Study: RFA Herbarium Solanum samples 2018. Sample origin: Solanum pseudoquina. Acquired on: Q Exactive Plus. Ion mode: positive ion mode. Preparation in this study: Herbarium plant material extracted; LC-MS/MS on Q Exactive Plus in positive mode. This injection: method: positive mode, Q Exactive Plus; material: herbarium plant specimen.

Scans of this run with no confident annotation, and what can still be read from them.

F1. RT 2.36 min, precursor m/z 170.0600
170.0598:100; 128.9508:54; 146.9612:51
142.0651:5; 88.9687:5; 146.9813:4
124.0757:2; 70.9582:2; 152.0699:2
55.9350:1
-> Ion formula C11H8NO+; adduct and structure open. May be an in-source fragment. Some main peaks are unassigned, so the spectrum may be mixed.

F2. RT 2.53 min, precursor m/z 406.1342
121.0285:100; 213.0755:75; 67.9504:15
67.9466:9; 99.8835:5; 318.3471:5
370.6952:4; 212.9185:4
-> Ion formula probably C16H24NO11+. Estimated probability 0.86.
Peak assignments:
121.0285 = C7H5O2+
213.0755 = C10H13O5+

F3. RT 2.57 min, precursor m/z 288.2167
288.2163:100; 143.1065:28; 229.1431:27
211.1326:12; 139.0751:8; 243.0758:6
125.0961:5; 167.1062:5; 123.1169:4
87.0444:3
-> C15H30NO4+; most likely C15H30NO4 as [M]+. No structure assigned. Class: Organonitrogen compounds. Estimated probability 0.77.
Peak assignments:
87.0444 = C4H7O2+
123.1169 = C9H15+
125.0961 = C8H13O+
139.0751 = C8H11O2+
143.1065 = C8H15O2+
211.1326 = C12H19O3+ (loss of C3H11NO)
229.1431 = C12H21O4+ (loss of C3H9N)
288.2163 = precursor

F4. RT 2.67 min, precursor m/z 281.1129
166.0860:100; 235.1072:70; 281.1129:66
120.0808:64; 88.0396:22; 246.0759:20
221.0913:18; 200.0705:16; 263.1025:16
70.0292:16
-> [M+H]+ of C13H16N2O5; best candidate, uncertain: beta-aspartyl-phenylalanine, NC(CC(=O)NC(Cc1ccccc1)C(=O)O)C(=O)O. Estimated probability 0.58.
Peak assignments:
70.0292 = C3H4NO+
88.0396 = C3H6NO2+
120.0808 = C8H10N+
166.0860 = C9H12NO2+
200.0705 = C12H10NO2+ (loss of CH7NO3)
221.0913 = C11H13N2O3+ (loss of C2H4O2)
235.1072 = C12H15N2O3+ (loss of CH2O2)
246.0759 = C13H12NO4+ (loss of H2O + NH3)
263.1025 = C13H15N2O4+ (loss of H2O)
281.1129 = precursor
Candidates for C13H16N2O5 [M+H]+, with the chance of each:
beta-aspartyl-phenylalanine, NC(CC(=O)NC(Cc1ccccc1)C(=O)O)C(=O)O: 0.58
Asp-Phe, NC(CC(=O)O)C(=O)NC(Cc1ccccc1)C(=O)O: 0.05
something else: 0.37

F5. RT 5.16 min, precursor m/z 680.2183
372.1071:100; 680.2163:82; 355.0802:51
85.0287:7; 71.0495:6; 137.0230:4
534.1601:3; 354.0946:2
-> C31H38NO16+; most likely C31H37NO16 as [M+H]+. No structure assigned. Class: Flavonoids. Estimated probability 0.89.
Peak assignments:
71.0495 = C4H7O+
85.0287 = C4H5O2+
137.0230 = C7H5O3+
355.0802 = C19H15O7+
372.1071 = C19H18NO7+
680.2163 = precursor
Candidates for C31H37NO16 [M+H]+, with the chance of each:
CC1OC(OC2C(Oc3c(-c4ccc(O)c(O)c4)oc4c(C5CCCN5)c(O)cc(O)c4c3=O)OC(CO)C(O)C2O)C(O)C(O)C1O (in silico): 0.15
CC1OC(OCC2OC(Oc3c(-c4ccc(O)c(O)c4)oc4c(C5CCCN5)c(O)cc(O)c4c3=O)C(O)C(O)C2O)C(O)C(O)C1O (in silico): 0.07
something else: 0.78

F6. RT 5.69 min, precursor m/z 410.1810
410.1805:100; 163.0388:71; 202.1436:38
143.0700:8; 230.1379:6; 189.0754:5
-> Ion formula probably C20H28NO8+. Estimated probability 0.79.
Peak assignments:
143.0700 = C7H11O3+
163.0388 = C9H7O3+
189.0754 = C8H13O5+
202.1436 = C10H20NO3+
230.1379 = C11H20NO4+
410.1805 = precursor

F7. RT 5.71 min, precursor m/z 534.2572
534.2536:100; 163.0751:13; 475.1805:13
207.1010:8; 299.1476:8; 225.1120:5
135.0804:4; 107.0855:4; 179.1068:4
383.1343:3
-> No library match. Formula: undetermined. By mass alone: 135.0804 C9H11O+, 107.0855 C8H11+.

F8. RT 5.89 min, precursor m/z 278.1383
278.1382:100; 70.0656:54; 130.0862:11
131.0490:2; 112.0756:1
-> C15H20NO4+; most likely C15H19NO4 as [M+H]+. No structure assigned. Estimated probability 0.78.
Peak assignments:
70.0656 = C4H8N+
130.0862 = C6H12NO2+
131.0490 = C9H7O+
278.1382 = precursor
